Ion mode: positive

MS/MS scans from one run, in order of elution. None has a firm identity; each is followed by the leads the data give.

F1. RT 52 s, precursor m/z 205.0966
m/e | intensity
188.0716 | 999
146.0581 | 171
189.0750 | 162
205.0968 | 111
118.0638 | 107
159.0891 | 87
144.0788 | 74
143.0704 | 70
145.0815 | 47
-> The ion is C11H13N2O2+. A better scan would help confirm this.

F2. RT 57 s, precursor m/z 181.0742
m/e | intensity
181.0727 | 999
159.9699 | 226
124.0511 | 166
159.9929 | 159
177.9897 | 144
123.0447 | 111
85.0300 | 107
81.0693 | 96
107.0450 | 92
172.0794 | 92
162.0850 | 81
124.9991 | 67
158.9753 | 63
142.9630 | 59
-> Small ions: 123.0447 C7H7O2+.

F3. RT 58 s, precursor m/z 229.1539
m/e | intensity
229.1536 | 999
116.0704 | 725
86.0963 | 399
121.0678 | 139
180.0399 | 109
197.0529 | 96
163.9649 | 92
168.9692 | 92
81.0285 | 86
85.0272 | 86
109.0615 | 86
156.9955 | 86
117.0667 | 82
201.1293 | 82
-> C11H21N2O3+; most likely C11H20N2O3 as [M+H]+. No structure assigned. A better scan would help confirm this. (p = 0.93).
Chance of each structure for C11H20N2O3 [M+H]+: H-Ile-Pro-OH, CCC(C)C(N)C(=O)N1CCCC1C(=O)O, p=16%; Leucylproline, CC(C)CC(N)C(=O)N1CCCC1C(=O)O, p=12%; not listed, p=72%
Annotated peaks: 85.0272: C4H5O2+; 86.0963: C5H12N+; 109.0615: C2H9N2O3+; 116.0704: C5H10NO2+; 229.1536: precursor

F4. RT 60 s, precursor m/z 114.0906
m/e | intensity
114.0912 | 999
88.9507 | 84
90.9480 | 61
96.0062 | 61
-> The ion is C6H12NO+. A better scan would help confirm this.

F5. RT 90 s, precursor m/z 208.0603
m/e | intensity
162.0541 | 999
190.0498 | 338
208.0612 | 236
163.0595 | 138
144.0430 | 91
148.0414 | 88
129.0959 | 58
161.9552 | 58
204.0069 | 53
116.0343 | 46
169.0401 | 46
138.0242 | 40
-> C10H10NO4+; most likely C10H9NO4 as [M+H]+. No structure assigned. A better scan would help confirm this. (p = 0.92).
Annotated peaks: 116.0343: C4H6NO3+ (loss of C6H4O); 144.0430: C9H6NO+ (loss of CH2O2 + H2O); 162.0541: C9H8NO2+ (loss of CH2O2); 190.0498: C10H8NO3+ (loss of H2O); 208.0612: precursor

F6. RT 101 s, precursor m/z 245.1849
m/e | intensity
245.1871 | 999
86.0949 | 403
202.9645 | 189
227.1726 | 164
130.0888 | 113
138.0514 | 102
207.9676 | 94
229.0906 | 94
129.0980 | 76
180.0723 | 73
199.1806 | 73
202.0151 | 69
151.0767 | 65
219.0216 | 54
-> C12H25N2O3+; most likely C12H24N2O3 as [M+H]+. No structure assigned.

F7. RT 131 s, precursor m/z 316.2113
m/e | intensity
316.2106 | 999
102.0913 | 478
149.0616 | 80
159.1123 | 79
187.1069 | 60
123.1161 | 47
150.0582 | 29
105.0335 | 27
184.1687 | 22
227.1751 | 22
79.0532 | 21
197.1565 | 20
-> C16H30NO5+; most likely C16H29NO5 as [M+H]+. No structure assigned. A better scan would help confirm this. (p = 0.85).
Chance of each structure for C16H29NO5 [M+H]+: COC(=O)CCC(=O)OCCN1C(C)(C)CC(O)CC1(C)C, p=9%; CC1(C)CC(OC(=O)CCCC(=O)O)CC(C)(C)N1CCO (in silico), p=3%; not listed, p=88%
Annotated peaks: 79.0532: C6H7+; 102.0913: C5H12NO+; 105.0335: C7H5O+; 123.1161: C9H15+; 184.1687: C11H22NO+; 316.2106: precursor

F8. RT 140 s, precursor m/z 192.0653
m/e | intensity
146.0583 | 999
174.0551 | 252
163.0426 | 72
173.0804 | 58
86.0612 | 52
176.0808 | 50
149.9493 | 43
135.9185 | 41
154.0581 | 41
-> The ion is C10H10NO3+. A better scan would help confirm this.

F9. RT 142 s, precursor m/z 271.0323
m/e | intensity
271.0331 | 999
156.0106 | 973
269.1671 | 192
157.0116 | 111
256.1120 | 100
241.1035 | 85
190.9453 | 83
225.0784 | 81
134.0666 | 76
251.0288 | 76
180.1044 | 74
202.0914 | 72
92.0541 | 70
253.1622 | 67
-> [M+H]+ of C9H10N4O2S2; best candidate, uncertain: sulfamethizole, Cc1nnc(NS(=O)(=O)c2ccc(N)cc2)s1. (p = 0.58).
Chance of each structure for C9H10N4O2S2 [M+H]+: sulfamethizole, Cc1nnc(NS(=O)(=O)c2ccc(N)cc2)s1, p=58%; not listed, p=42%
Annotated peaks: 156.0106: C6H6NO2S+; 271.0331: precursor

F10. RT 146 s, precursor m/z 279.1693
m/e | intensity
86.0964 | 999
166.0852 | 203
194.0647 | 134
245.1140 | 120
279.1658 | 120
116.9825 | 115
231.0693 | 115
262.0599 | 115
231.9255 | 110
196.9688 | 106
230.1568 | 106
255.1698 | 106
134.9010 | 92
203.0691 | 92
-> C15H23N2O3+; most likely C15H22N2O3 as [M+H]+. No structure assigned. (p = 0.76).
Chance of each structure for C15H22N2O3 [M+H]+: H-Leu-Phe-OH, CC(C)CC(N)C(=O)NC(Cc1ccccc1)C(=O)O, p=7%; H-Ile-Phe, CCC(C)C(N)C(=O)NC(Cc1ccccc1)C(=O)O, p=4%; not listed, p=89%
Annotated peaks: 86.0964: C5H12N+; 166.0852: C9H12NO2+

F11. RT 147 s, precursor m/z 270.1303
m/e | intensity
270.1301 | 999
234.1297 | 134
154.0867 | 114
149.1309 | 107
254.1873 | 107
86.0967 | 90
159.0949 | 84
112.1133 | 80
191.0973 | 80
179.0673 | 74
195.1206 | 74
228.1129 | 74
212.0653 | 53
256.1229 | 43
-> The ion is C11H21NNaO5+. Another ion of the same compound would help confirm this.

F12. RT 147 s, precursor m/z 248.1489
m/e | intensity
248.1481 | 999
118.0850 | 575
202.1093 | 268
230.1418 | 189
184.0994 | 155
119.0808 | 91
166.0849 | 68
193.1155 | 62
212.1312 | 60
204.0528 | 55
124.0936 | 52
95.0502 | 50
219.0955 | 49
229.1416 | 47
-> Ion formula probably C11H22NO5+.

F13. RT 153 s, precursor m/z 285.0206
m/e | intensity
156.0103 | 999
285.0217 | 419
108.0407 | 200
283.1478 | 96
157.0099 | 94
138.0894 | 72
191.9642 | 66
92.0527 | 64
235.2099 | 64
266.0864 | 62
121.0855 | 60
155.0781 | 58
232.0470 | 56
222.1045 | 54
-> [M+H]+ of C10H9ClN4O2S; best candidate, uncertain: Sulfachloropyridazine, Nc1ccc(S(=O)(=O)Nc2ccc(Cl)nn2)cc1. (p = 0.58).
Chance of each structure for C10H9ClN4O2S [M+H]+: Sulfachloropyridazine, Nc1ccc(S(=O)(=O)Nc2ccc(Cl)nn2)cc1, p=58%; Sulfaclozine, Nc1ccc(S(=O)(=O)Nc2cncc(Cl)n2)cc1, p=35%; sulfachlorpyrazine, Nc1ccc(S(=O)(=O)Nc2cnc(Cl)cn2)cc1, p=3%; not listed, p=4%
Annotated peaks: 156.0103: C6H6NO2S+; 285.0217: precursor

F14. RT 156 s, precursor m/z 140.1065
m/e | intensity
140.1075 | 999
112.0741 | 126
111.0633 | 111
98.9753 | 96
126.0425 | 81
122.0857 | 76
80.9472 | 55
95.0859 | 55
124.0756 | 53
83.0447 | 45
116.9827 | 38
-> C8H14NO+; most likely C8H13NO as [M+H]+. No structure assigned.

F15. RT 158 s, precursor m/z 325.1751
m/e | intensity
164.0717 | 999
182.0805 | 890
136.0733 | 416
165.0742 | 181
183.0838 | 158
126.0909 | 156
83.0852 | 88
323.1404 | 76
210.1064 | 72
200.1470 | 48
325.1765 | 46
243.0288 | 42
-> C16H25N2O5+; most likely C16H24N2O5 as [M+H]+. No structure assigned. A better scan would help confirm this. (p = 0.73).
Annotated peaks: 83.0852: C6H11+; 126.0909: C7H12NO+; 182.0805: C9H12NO3+
